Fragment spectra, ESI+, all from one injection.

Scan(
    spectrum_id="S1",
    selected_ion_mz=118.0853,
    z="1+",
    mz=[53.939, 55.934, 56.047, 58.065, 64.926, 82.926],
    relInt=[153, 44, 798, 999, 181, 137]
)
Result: The ion is C5H12NO2+. A better scan would help confirm this. Much of the strong signal is not assigned to this ion. Retention 18 s.

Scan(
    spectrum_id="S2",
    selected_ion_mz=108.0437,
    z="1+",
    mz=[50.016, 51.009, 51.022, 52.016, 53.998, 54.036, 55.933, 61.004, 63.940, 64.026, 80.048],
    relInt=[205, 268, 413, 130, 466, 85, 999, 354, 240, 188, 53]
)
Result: The ion is C6H6NO+. A better scan would help confirm this. Much of the strong signal is not assigned to this ion. Retention 26 s.

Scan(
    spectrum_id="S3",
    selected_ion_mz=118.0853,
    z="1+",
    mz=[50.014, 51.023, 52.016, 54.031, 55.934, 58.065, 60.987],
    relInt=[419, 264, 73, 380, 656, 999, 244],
    assignment=["", "C4H3+ loss of CH9NO2", "", "", "", "C3H8N+ loss of C2H4O2", ""]
)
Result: Best ion formula, uncertain: C5H12NO2+. Class: Carboxylic acids and derivatives. Retention 27 s.

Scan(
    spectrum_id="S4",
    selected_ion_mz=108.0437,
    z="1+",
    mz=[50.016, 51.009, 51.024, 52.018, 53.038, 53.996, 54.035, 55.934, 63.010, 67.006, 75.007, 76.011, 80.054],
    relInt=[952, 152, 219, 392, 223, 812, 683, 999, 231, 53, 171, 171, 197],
    assignment=["", "", "C4H3+ loss of C2H3NO", "C3H2N+ loss of C3H4O", "C4H5+ loss of C2HNO", "C2NO+ loss of C4H6", "C3H4N+ loss of C3H2O", "", "", "", "", "", ""]
)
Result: Best ion formula, uncertain: C6H6NO+. Retention 27 s.

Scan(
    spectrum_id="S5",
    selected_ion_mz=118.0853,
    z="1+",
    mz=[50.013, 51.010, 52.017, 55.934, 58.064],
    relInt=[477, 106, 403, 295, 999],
    assignment=["", "", "C3H2N+ loss of C2H10O2", "", "C3H8N+ loss of C2H4O2"]
)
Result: Best ion formula, uncertain: C5H12NO2+. Retention 28 s.

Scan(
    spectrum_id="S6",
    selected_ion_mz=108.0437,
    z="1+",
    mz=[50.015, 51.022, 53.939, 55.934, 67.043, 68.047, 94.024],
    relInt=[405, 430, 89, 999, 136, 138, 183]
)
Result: The ion is C6H6NO+. A better scan would help confirm this. Much of the strong signal is not assigned to this ion. Retention 29 s.

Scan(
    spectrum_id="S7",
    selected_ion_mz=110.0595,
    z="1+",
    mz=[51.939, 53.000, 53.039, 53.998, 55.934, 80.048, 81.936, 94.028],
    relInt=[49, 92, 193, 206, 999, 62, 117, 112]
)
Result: C6H8NO+; most likely C6H7NO as [M+H]+. No structure assigned. Much of the strong signal is not assigned to this ion. Retention 29 s.

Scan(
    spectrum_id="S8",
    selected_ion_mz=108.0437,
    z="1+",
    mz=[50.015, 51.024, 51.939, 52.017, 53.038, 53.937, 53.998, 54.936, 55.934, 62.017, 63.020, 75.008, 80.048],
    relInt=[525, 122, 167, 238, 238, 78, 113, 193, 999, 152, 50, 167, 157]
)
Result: The ion is C6H6NO+. A better scan would help confirm this. Much of the strong signal is not assigned to this ion. Retention 30 s.

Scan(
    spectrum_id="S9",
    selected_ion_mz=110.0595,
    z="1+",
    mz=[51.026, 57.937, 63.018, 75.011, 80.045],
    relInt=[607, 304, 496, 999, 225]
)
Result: Best ion formula, uncertain: C6H8NO+. Much of the strong signal is not assigned to this ion. Retention 32 s.

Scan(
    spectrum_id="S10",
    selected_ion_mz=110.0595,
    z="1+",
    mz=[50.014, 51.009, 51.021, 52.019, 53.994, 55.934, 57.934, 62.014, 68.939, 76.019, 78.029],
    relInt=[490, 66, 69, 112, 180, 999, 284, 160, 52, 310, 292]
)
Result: The ion is C6H8NO+. A better scan would help confirm this. Much of the strong signal is not assigned to this ion. Retention 34 s.

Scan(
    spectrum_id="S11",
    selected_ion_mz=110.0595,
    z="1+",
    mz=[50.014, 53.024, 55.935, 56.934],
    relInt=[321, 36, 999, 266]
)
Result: Best ion formula, uncertain: C6H8NO+. Much of the strong signal is not assigned to this ion. Retention 35 s.

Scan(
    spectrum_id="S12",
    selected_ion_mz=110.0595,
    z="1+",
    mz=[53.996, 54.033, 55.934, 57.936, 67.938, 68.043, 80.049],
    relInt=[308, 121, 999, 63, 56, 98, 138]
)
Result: C6H8NO+; most likely C6H7NO as [M+H]+. No structure assigned. Much of the strong signal is not assigned to this ion. Retention 35 s.

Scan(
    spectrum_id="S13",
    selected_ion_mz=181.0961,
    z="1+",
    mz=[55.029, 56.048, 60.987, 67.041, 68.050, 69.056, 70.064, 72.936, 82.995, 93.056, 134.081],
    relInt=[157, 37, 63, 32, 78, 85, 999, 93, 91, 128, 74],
    assignment=["C2H3N2+ loss of C7H10O2", "", "", "", "C4H6N+ loss of C5H7NO2", "", "C4H8N+ loss of C5H5NO2", "", "", "", ""]
)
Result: Best ion formula, uncertain: C9H13N2O2+. Retention 39 s.

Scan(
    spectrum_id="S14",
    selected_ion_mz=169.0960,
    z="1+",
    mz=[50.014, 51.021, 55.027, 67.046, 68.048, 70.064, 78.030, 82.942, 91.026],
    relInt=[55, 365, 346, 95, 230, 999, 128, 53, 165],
    assignment=["", "", "C2H3N2+ loss of C6H10O2", "", "C4H6N+ loss of C4H7NO2", "C4H8N+ loss of C4H5NO2", "", "", ""]
)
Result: C8H13N2O2+; most likely C8H12N2O2 as [M+H]+. No structure assigned. Retention 41 s.

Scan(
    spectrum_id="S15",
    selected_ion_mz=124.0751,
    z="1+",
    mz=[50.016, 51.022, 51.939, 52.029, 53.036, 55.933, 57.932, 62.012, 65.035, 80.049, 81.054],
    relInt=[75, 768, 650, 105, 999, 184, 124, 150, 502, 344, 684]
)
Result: The ion is C7H10NO+. A better scan would help confirm this. Much of the strong signal is not assigned to this ion. Retention 42 s.

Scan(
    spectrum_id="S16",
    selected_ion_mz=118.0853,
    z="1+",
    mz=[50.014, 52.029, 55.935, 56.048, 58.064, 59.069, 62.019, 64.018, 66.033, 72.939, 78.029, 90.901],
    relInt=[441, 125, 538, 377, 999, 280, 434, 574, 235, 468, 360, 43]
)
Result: The ion is C5H12NO2+. Retention 42 s.

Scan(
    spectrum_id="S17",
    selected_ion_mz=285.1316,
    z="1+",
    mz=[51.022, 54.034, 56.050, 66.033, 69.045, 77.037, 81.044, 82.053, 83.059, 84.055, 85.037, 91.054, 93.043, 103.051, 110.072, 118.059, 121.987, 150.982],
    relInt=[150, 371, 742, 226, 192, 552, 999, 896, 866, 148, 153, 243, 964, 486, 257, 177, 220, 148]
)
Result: Neutral losses: C8H13NO5 to 82.053. Small ions: 91.054 C7H7+, 69.045 C3H5N2+, 56.050 C3H6N+, 54.034 C3H4N+. Formula: undetermined. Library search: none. Retention 44 s.

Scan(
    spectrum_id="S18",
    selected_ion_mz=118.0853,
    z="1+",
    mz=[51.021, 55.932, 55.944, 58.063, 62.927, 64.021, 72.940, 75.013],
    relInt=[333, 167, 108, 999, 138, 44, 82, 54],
    assignment=["C4H3+ loss of CH9NO2", "", "", "C3H8N+ loss of C2H4O2", "", "", "", ""]
)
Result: The ion is C5H12NO2+. A better scan would help confirm this. Retention 44 s.

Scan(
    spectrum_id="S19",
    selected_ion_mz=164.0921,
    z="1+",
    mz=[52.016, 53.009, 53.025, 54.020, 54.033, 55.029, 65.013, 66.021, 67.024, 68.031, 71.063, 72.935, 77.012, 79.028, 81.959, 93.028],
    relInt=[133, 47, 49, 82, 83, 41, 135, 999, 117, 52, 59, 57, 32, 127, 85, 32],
    assignment=["C3H2N+ loss of C4H8N4", "", "", "", "C3H4N+ loss of C4H6N4", "C2H3N2+ loss of C5H7N3", "C3HN2+ loss of C4H9N3", "", "", "", "", "", "", "C4H3N2+ loss of C3H7N3", "", ""]
)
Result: Likely 6-dimethylaminopurine, CN(C)c1ncnc2nc[nH]c12 (C7H9N5, [M+H]+). Retention 45 s.
Possible structures for C7H9N5 [M+H]+ (probability): 0.86 6-dimethylaminopurine, CN(C)c1ncnc2nc[nH]c12 | 0.14 none of these

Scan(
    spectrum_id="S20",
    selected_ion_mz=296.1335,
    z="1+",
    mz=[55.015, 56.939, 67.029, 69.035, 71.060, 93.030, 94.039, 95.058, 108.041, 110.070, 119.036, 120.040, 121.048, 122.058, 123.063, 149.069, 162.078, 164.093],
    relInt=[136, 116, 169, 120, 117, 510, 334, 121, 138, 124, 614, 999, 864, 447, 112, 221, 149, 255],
    assignment=["", "", "C3H3N2+", "C4H5O+", "C3H7N2+", "", "C4H4N3+", "", "", "C5H8N3+ loss of C7H10N2O4", "C5H3N4+ loss of C7H15NO4", "", "C4H9O4+ loss of C8H9N5", "", "", "", "C7H8N5+ (piece *n1cnc2c(N(C)C)ncnc21)", "C7H10N5+ (piece *n1cnc2c(N(C)C)ncnc21)"]
)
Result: Likely N6,N6-Dimethyladenosine, CN(C)c1ncnc2c1ncn2C1OC(CO)C(O)C1O (C12H17N5O4, [M+H]+). A better scan would help confirm this. Retention 45 s.
Possible structures for C12H17N5O4 [M+H]+ (probability): 0.72 N6,N6-Dimethyladenosine, CN(C)c1ncnc2c1ncn2C1OC(CO)C(O)C1O | 0.04 CN(C)c1ncnc2c1cnn2C1OC(CO)C(O)C1O | 0.24 none of these

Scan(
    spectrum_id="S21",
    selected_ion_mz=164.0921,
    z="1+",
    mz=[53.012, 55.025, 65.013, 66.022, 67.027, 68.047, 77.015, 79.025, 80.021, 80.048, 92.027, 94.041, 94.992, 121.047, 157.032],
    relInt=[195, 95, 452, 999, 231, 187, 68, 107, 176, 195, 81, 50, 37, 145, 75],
    assignment=["C2HN2+ loss of C5H9N3", "", "C3HN2+ loss of C4H9N3", "", "", "", "C4HN2+ loss of C3H9N3", "", "", "C5H6N+ loss of C2H4N4", "", "C4H4N3+ loss of C3H6N2", "", "", ""]
)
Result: [M+H]+ of C7H9N5; best candidate, uncertain: 6-dimethylaminopurine, CN(C)c1ncnc2nc[nH]c12. Retention 46 s.
Possible structures for C7H9N5 [M+H]+ (probability): 0.54 6-dimethylaminopurine, CN(C)c1ncnc2nc[nH]c12 | 0.46 none of these

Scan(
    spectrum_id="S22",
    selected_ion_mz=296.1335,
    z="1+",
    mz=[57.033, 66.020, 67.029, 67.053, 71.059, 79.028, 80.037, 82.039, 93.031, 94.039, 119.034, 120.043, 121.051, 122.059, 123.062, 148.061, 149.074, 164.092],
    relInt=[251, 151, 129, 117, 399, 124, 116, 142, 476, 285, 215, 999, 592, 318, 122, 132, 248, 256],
    assignment=["C3H5O+", "", "C3H3N2+", "C5H7+", "C3H7N2+", "C4H3N2+", "", "C3H4N3+", "", "C4H4N3+", "", "C7H6NO+ loss of C5H12N4O3", "", "C7H8NO+ loss of C5H10N4O3", "", "", "", "C7H10N5+ (piece *n1cnc2c(N(C)C)ncnc21)"]
)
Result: Likely N6,N6-Dimethyladenosine, CN(C)c1ncnc2c1ncn2C1OC(CO)C(O)C1O (C12H17N5O4, [M+H]+). Retention 46 s.
Possible structures for C12H17N5O4 [M+H]+ (probability): 0.74 N6,N6-Dimethyladenosine, CN(C)c1ncnc2c1ncn2C1OC(CO)C(O)C1O | 0.26 none of these

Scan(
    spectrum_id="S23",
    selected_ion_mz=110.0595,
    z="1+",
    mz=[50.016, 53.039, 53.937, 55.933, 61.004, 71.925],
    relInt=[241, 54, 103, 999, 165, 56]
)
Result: The ion is C6H8NO+. Much of the strong signal is not assigned to this ion. Retention 46 s.

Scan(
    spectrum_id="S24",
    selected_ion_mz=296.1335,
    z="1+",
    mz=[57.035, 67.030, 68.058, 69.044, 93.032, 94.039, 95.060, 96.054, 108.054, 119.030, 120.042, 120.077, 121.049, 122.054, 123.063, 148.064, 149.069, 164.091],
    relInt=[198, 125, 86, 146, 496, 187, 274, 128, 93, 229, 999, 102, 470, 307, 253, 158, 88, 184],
    assignment=["", "C3H3N2+", "", "C3H5N2+", "C6H5O+", "", "C5H7N2+", "C4H6N3+", "", "", "", "C3H10N3O2+ loss of C9H8N2O2", "C4H9O4+ loss of C8H9N5", "", "", "", "", ""]
)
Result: Likely N6,N6-Dimethyladenosine, CN(C)c1ncnc2c1ncn2C1OC(CO)C(O)C1O (C12H17N5O4, [M+H]+). Retention 47 s.
Possible structures for C12H17N5O4 [M+H]+ (probability): 0.74 N6,N6-Dimethyladenosine, CN(C)c1ncnc2c1ncn2C1OC(CO)C(O)C1O | 0.26 none of these

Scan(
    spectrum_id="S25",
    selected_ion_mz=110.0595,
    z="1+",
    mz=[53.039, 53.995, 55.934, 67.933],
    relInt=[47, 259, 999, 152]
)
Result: The ion is C6H8NO+. A better scan would help confirm this. Much of the strong signal is not assigned to this ion. Retention 47 s.

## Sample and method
Sample origin: Antarctic bacteria
Instrument: Agilent QTOF
Sample: treatment: sodium nitroprusside (SNP); medium: M2
Project: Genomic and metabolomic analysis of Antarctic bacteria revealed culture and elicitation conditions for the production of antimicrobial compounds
